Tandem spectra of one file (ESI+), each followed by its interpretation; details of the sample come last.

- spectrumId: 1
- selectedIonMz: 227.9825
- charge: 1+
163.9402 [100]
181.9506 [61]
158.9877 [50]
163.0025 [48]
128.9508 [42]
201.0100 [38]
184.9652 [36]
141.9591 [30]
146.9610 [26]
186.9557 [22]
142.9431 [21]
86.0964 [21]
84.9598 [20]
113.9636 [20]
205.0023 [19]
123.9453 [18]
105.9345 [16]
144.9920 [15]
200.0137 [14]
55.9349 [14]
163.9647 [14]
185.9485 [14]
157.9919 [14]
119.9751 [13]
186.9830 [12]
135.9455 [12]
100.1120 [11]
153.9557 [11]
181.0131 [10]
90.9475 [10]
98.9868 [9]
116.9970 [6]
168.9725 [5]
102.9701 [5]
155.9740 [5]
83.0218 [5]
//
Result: Likely inorganic or metal-containing ion. Confidence 0.80. Eluted at 12.4 min.

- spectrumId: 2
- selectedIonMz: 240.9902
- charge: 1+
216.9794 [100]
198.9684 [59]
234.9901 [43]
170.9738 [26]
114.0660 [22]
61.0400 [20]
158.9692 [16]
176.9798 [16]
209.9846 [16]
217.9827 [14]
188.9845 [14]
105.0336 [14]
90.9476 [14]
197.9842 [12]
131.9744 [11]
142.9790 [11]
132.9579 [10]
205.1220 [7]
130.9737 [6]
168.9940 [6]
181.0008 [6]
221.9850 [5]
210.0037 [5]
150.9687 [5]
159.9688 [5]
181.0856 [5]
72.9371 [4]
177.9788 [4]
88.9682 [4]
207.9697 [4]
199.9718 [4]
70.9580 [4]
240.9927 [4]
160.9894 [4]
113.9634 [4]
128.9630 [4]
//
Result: Likely inorganic or metal-containing ion. Confidence 0.80. Eluted at 12.4 min.

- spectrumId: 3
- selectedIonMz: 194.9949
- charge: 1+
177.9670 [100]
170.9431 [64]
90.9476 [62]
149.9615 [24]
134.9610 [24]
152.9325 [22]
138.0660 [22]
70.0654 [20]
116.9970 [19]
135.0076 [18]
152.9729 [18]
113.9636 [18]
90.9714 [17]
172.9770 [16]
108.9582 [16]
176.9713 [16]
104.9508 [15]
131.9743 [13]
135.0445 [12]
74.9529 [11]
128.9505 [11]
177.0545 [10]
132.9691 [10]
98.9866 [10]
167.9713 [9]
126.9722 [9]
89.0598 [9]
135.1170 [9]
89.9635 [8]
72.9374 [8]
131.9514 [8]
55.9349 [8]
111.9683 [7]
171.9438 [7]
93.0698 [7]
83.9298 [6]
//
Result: Likely inorganic or metal-containing ion. Confidence 0.80. Eluted at 12.4 min.

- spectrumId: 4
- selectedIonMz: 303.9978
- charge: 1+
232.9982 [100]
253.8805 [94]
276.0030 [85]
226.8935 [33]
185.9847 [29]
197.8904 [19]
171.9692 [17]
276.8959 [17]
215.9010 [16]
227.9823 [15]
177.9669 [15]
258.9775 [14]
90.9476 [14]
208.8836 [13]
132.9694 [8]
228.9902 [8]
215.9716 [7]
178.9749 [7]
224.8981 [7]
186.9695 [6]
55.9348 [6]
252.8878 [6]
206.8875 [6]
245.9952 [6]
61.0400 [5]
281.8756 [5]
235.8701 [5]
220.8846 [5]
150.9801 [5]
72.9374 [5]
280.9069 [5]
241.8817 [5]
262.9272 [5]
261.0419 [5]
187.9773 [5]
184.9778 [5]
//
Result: Likely inorganic or metal-containing ion. Confidence 0.80. Eluted at 12.4 min.

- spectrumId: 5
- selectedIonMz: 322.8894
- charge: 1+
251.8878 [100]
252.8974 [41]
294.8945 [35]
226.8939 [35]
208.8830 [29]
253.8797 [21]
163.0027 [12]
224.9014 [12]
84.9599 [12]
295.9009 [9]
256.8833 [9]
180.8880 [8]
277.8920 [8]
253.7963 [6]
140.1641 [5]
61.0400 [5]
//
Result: Likely inorganic or metal-containing ion. Confidence 0.80. Eluted at 12.4 min.

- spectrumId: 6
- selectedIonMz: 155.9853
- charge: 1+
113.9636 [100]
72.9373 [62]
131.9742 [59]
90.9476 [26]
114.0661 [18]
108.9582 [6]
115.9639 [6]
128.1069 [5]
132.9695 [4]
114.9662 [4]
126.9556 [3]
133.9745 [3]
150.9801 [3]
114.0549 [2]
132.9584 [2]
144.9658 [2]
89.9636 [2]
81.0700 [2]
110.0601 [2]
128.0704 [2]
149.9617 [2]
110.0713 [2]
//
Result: Probably not a sample metabolite as such: iron adduct ion, FeC3H6N3O+. Confidence 0.97. Eluted at 12.5 min.

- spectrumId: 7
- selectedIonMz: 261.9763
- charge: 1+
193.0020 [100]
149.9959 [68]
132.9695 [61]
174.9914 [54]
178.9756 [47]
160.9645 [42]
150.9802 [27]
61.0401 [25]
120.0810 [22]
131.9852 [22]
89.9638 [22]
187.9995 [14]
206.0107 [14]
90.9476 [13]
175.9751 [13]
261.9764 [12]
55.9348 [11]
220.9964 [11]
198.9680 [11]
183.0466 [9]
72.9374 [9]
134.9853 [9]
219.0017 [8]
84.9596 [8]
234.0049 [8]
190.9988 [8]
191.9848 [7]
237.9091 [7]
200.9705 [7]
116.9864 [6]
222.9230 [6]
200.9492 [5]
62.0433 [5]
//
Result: Likely inorganic or metal-containing ion. Confidence 0.80. Eluted at 12.5 min.

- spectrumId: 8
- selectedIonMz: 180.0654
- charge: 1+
105.0334 [100] = C7H5O+ (C2H5NO2 lost)
132.9694 [13]
150.9800 [8]
116.9745 [4]
106.0368 [3]
95.0491 [3]
111.9682 [2]
//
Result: Ion formula C9H10NO3+; adduct and structure open. Class: Benzene and substituted derivatives. A better scan would help confirm this. Confidence 0.98. Eluted at 12.5 min.

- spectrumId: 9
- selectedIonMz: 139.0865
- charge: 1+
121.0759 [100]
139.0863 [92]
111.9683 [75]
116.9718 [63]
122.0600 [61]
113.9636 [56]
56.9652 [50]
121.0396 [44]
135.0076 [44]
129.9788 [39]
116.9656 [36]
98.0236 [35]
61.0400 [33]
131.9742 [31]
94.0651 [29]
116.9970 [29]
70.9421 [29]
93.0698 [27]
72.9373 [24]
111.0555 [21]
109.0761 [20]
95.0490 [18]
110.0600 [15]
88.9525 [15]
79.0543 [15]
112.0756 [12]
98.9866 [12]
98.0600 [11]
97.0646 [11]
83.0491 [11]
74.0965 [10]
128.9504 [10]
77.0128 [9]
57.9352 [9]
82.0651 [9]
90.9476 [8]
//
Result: Ion formula C7H11N2O+; adduct and structure open. Eluted at 12.5 min.

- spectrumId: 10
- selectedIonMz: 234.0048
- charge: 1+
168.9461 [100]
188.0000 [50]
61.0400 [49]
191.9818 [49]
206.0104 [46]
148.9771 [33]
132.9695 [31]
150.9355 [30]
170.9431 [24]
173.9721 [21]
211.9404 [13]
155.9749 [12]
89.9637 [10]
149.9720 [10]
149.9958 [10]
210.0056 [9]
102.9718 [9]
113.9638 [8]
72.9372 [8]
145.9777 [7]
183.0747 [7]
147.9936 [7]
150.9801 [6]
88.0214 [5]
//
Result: Likely inorganic or metal-containing ion. Confidence 0.80. Eluted at 12.5 min.

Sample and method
Organism: Homo sapiens
MS platform: Q Exactive
Material: urine
Method: C18 RP-UHPLC, positive mode, Q Exactive
Dataset: IIN - Seed Urine Data
